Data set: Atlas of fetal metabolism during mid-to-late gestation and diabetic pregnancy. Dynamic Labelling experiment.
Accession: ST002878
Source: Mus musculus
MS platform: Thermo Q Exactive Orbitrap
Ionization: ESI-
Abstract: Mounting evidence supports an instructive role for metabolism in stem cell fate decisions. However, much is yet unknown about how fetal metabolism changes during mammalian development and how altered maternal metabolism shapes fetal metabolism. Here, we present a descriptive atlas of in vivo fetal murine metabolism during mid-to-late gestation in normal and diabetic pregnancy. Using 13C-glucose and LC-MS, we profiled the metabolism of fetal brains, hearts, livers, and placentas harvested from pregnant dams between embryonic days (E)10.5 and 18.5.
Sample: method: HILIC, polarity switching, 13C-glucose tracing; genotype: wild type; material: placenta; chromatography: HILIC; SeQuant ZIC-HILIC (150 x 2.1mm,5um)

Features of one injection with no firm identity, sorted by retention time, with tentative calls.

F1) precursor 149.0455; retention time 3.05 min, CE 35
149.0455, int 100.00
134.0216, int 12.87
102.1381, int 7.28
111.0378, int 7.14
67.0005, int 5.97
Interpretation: Ion formula probably C5H9O5-. The spectrum may be mixed.

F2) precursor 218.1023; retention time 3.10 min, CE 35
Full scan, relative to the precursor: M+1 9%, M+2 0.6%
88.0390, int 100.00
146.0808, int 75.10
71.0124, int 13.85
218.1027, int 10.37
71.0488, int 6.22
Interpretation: Best structure, with high confidence: pantothenic acid, CC(C)(CO)C(O)C(=O)NCCC(=O)O (C9H17NO5, [M-H]-).

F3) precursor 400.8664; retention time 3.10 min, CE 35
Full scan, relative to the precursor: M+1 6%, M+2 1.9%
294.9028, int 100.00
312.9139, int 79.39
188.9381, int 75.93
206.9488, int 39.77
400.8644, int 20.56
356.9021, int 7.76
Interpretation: Reads as inorganic or metal-containing ion.

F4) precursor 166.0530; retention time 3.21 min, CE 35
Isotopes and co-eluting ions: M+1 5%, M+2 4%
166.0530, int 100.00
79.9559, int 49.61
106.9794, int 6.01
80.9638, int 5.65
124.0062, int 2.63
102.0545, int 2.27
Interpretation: Reads as inorganic or metal-containing ion. This scan alone may not settle the call.

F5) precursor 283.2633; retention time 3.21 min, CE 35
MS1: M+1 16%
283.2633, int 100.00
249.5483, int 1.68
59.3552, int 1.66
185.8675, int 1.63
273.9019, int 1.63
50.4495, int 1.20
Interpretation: Ion formula probably C18H35O2-. This scan alone may not settle the call.

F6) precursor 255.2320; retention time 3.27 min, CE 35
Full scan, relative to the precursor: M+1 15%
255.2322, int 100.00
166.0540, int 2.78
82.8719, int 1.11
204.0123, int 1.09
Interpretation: Ion formula probably C16H31O2-.

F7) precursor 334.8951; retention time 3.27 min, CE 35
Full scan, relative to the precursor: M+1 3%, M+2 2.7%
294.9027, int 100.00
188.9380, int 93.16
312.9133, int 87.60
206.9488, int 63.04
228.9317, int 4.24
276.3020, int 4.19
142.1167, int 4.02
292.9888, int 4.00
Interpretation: Reads as inorganic or metal-containing ion.

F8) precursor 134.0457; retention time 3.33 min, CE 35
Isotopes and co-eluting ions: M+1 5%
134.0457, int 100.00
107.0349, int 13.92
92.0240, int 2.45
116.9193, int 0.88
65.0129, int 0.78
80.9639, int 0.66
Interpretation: Neutral losses: HCN to 107.0349. Fragments with one fitting formula: 107.0349 C3H7O4-. Candidate ion formulas, none certain: C4H8NO4- 0.47.

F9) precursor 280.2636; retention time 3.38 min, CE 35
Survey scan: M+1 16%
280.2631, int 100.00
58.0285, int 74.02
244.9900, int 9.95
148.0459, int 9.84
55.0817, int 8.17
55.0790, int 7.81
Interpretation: Ion formula probably C18H34NO-.

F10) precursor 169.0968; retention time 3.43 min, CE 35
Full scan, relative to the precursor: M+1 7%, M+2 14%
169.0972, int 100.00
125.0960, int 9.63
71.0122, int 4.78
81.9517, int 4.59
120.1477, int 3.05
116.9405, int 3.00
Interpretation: Ion formula probably C8H13N2O2-. This spectrum alone may not be enough to confirm it.

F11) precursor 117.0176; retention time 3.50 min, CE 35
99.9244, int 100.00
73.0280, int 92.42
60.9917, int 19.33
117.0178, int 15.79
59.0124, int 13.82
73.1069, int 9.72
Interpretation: Reads as inorganic or metal-containing ion. This scan alone may not settle the call. The spectrum may be mixed.

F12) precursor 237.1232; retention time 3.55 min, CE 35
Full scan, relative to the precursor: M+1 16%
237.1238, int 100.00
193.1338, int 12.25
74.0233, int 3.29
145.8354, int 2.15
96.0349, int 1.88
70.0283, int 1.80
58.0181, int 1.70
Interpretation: Ion formula C12H17N2O3-; adduct and structure open. This scan alone may not settle the call.

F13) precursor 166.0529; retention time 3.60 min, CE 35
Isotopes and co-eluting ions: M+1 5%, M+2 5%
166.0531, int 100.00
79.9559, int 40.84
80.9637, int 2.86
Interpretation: Reads as inorganic or metal-containing ion. This scan alone may not settle the call.

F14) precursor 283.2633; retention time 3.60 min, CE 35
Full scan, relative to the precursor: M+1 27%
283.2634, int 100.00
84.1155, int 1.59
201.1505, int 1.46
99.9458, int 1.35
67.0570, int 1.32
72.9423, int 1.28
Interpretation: Ion formula probably C18H35O2-.

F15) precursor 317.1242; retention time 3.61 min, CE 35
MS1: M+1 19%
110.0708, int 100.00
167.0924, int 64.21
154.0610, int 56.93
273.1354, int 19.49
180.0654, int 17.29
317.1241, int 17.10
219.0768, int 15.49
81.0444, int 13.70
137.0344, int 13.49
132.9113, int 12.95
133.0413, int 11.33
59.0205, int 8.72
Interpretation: Ion formula C15H17N4O4-; adduct and structure open.
